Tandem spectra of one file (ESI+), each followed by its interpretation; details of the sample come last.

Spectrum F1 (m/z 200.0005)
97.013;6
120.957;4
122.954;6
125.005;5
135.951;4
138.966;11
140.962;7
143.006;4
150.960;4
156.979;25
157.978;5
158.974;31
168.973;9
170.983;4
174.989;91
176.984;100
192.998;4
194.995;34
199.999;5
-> Likely inorganic or metal-containing ion. tR 2.0 min.

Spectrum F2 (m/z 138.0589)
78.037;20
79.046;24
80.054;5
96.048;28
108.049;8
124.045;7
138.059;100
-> Mass differences fit CH2O to 108.049, C2H2O to 96.048, C2H4O2 to 78.037. No confident formula. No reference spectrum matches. tR 2.2 min.

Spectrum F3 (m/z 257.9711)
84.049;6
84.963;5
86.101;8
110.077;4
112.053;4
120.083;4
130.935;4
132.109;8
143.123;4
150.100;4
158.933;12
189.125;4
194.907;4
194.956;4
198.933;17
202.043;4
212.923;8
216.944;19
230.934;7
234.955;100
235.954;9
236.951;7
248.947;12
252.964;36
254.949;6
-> Likely inorganic or metal-containing ion. tR 2.2 min.

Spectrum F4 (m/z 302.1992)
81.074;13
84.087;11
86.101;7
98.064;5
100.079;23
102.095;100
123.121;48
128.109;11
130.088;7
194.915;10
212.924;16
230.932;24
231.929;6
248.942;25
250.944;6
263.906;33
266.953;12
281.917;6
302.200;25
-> Ion formula probably C15H28NO5+. A better scan would help confirm this. Much of the strong signal is not assigned to this ion. tR 2.3 min.

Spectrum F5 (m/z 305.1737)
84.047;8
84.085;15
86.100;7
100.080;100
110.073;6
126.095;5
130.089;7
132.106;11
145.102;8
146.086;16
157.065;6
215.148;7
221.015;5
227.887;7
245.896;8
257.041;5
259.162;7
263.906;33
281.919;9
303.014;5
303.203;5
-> Ion formula probably C13H25N2O6+. A better scan would help confirm this. Much of the strong signal is not assigned to this ion. tR 2.4 min.

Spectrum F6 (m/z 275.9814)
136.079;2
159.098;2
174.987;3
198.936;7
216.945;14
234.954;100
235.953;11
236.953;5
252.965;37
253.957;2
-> Likely inorganic or metal-containing ion. tR 2.4 min.

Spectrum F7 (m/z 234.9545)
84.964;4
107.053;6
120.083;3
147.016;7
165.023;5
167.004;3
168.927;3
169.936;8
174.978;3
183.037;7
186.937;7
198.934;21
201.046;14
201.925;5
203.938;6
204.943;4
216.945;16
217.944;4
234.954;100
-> Likely inorganic or metal-containing ion. A better scan would help confirm this. tR 2.4 min.

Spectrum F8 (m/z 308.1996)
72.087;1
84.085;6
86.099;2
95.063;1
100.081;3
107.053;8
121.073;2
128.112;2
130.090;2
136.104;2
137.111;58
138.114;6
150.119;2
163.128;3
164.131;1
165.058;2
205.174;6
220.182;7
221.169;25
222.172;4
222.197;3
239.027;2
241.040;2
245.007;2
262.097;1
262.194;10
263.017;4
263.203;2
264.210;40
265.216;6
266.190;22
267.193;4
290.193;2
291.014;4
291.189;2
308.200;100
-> Ion formula probably C16H26N3O3+. A better scan would help confirm this. tR 2.4 min.

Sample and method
Species: Mus musculus
Acquired on: impact
Run details: time: day 21 post-infection; method: LC-MS C18 positive ESI, maXis Impact; health: Chagas disease (infected); extract: 50% methanol; latitude and longitude as deposited: 32.84 N, 117.26 W; material: feces; infection phase: post; treatment: Trypanosoma cruzi infection (CL+Luc)
Repository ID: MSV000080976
